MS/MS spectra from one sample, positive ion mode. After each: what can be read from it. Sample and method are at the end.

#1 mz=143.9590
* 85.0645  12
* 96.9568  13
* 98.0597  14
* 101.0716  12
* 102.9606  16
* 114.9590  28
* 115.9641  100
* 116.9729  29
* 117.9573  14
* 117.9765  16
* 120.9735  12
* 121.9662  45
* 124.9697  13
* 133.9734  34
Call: Likely inorganic or metal-containing ion. It comes off at 9.1 min.

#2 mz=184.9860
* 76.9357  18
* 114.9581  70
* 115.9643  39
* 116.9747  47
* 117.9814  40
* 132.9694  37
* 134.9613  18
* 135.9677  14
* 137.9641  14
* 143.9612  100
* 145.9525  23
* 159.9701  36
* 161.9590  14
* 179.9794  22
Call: Likely inorganic or metal-containing ion. It comes off at 9.1 min.

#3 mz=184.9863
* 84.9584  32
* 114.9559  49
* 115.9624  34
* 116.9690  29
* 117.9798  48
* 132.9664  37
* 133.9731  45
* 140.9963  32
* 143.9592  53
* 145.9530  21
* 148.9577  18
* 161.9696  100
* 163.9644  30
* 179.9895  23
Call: Likely inorganic or metal-containing ion. It comes off at 9.2 min.

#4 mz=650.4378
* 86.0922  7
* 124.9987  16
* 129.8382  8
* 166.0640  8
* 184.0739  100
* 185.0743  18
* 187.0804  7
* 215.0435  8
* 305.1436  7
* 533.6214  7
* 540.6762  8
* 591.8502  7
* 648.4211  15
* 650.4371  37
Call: C33H65NO9P+; most likely C33H64NO9P as [M+H]+. No structure assigned. Class: Glycerophospholipids. It comes off at 9.2 min.
Fragment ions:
- m/z 650.4371 precursor
- m/z 184.0739 C5H15NO4P+

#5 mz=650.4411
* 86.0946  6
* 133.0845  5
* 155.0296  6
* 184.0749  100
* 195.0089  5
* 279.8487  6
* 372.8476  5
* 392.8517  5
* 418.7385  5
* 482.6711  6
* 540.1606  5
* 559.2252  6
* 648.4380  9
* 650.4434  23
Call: Likely the lipid PC 25:1;O (C33H64NO9P, [M+H]+). It comes off at 9.2 min.
Fragment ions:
- m/z 184.0749 C12H10NO+

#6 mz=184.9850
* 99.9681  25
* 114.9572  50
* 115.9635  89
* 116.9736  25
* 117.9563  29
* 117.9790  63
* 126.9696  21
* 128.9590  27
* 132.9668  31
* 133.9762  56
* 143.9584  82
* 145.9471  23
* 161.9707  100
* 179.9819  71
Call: Likely inorganic or metal-containing ion. It comes off at 9.2 min.

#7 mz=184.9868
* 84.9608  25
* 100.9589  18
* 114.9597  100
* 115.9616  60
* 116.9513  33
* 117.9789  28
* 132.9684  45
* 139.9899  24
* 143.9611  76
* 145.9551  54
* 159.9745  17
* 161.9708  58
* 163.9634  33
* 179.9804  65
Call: Likely inorganic or metal-containing ion. It comes off at 9.2 min.

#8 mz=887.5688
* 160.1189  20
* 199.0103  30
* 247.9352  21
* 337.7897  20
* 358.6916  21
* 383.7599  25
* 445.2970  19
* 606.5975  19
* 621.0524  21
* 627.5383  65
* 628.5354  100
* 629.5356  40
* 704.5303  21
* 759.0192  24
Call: Best ion formula, uncertain: C47H84O13P+. This scan alone may not settle the call. It comes off at 9.5 min.

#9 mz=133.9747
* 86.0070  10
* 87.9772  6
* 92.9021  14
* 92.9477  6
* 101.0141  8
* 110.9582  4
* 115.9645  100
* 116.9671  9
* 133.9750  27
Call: Likely inorganic or metal-containing ion. It comes off at 9.6 min.

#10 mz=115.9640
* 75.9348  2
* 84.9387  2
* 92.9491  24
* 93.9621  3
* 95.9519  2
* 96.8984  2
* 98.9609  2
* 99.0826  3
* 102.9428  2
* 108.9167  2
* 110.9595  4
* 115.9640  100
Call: Likely inorganic or metal-containing ion. It comes off at 9.6 min.

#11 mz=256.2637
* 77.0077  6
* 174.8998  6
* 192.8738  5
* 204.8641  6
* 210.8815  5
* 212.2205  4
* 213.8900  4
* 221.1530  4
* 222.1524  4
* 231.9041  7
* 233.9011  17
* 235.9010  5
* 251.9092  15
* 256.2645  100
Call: Best ion formula, uncertain: C16H34NO+. It comes off at 9.6 min.

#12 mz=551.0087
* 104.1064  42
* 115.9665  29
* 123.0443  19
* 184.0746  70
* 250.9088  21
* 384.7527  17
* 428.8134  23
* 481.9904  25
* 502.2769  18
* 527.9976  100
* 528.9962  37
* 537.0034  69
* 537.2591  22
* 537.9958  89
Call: No annotation. It comes off at 9.6 min.

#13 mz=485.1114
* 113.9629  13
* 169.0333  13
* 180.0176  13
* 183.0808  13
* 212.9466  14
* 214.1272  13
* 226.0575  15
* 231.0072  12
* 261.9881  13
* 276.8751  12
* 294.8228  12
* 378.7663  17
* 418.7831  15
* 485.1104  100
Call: Best ion formula, uncertain: C23H21F3N2NaO3S+. This ion alone may not settle the call. It comes off at 9.6 min.

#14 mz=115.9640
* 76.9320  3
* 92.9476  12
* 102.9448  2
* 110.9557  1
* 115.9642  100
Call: Likely inorganic or metal-containing ion. It comes off at 9.6 min.

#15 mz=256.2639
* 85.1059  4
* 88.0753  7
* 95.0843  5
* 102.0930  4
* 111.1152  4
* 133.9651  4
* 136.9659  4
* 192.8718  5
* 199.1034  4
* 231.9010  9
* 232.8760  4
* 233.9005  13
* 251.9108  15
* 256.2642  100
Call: Best ion formula, uncertain: C16H34NO+. It comes off at 9.6 min.

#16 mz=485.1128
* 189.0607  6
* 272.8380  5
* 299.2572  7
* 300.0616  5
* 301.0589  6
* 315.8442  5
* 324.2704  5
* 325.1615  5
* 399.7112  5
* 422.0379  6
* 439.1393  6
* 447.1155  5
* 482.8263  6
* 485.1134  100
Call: Best ion formula, uncertain: C23H21F3N2NaO3S+. This ion alone may not settle the call. It comes off at 9.6 min.

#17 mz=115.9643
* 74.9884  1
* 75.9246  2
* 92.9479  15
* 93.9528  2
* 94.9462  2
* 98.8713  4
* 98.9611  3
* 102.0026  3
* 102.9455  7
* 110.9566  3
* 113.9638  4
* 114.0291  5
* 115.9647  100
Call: Likely inorganic or metal-containing ion. It comes off at 9.6 min.

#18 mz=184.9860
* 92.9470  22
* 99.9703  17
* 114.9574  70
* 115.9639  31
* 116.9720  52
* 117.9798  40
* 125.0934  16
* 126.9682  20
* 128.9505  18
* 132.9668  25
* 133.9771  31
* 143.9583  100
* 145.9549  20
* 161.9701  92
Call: Likely inorganic or metal-containing ion. It comes off at 9.7 min.

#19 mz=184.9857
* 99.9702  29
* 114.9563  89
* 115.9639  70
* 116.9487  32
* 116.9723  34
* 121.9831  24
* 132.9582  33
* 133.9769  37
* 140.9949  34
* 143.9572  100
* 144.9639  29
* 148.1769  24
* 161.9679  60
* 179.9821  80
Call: Likely inorganic or metal-containing ion. It comes off at 9.8 min.

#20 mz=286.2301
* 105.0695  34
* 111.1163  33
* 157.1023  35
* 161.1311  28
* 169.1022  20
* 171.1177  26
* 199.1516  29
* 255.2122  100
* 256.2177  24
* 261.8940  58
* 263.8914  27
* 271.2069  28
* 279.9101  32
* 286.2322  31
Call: Unassigned. It comes off at 9.8 min.

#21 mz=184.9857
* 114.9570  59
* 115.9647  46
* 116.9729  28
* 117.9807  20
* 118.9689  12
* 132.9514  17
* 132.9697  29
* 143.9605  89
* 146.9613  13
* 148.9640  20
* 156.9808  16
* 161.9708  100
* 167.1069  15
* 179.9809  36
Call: Likely inorganic or metal-containing ion. It comes off at 9.8 min.

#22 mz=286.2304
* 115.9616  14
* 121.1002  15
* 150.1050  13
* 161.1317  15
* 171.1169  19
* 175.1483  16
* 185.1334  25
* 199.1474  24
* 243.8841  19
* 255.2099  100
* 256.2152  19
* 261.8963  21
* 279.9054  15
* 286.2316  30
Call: No confident match or formula. It comes off at 9.8 min.

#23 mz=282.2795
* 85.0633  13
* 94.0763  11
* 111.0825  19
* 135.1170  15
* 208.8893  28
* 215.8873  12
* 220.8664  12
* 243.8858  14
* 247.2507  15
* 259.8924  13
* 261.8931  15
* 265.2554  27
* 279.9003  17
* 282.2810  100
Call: Not annotated. It comes off at 9.8 min.

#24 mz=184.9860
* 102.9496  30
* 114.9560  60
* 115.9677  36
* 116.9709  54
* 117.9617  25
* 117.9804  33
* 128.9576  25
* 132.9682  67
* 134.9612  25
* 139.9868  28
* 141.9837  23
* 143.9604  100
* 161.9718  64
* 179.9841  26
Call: Likely inorganic or metal-containing ion. It comes off at 9.9 min.

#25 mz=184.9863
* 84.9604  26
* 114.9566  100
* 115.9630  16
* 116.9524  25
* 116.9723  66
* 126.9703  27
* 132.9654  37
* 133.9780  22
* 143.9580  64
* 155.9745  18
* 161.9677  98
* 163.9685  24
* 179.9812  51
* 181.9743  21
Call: Likely inorganic or metal-containing ion. It comes off at 9.9 min.

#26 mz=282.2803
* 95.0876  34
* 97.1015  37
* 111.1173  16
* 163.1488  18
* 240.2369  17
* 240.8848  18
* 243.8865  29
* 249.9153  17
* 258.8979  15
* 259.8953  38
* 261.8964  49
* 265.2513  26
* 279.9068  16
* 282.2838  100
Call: Unassigned. It comes off at 9.9 min.

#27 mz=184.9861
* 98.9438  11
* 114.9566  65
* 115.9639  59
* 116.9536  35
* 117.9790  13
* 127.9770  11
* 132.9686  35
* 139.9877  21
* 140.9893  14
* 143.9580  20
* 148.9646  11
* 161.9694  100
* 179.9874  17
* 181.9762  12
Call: Likely inorganic or metal-containing ion. This scan alone may not settle the call. It comes off at 9.9 min.

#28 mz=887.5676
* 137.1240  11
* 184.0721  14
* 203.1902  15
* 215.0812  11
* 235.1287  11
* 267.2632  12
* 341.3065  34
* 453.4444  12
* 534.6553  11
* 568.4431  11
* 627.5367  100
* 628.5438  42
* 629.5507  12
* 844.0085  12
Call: A weak lead: PI 38:4, C47H83O13P, [M+H]+. It comes off at 9.9 min.
Fragment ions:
- m/z 629.5507 C41H73O4+
- m/z 628.5438 C41H72O4+•
- m/z 627.5367 C41H71O4+
- m/z 453.4444 C33H57+
- m/z 341.3065 C21H41O3+
- m/z 184.0721 C9H12O4+•

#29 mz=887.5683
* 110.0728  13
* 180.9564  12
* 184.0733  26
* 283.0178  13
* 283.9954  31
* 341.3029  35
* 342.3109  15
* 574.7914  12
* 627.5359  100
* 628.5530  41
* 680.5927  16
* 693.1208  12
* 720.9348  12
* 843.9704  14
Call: C47H84O13P+; most likely C47H83O13P as [M+H]+. No structure assigned. Class: Glycerophospholipids. This scan alone may not settle the call. It comes off at 9.9 min.
Fragment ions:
- m/z 627.5359 C41H71O4+
- m/z 184.0733 C9H12O4+•

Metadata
Source: Homo sapiens
Mass spectrometer: maXis 4G
Study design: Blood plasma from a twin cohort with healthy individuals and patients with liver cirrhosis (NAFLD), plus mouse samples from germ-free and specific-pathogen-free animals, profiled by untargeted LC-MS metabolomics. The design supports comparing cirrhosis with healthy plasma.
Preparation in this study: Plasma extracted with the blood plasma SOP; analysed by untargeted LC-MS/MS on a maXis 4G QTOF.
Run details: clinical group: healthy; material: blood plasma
Dataset: Nobel twin study blood plasma
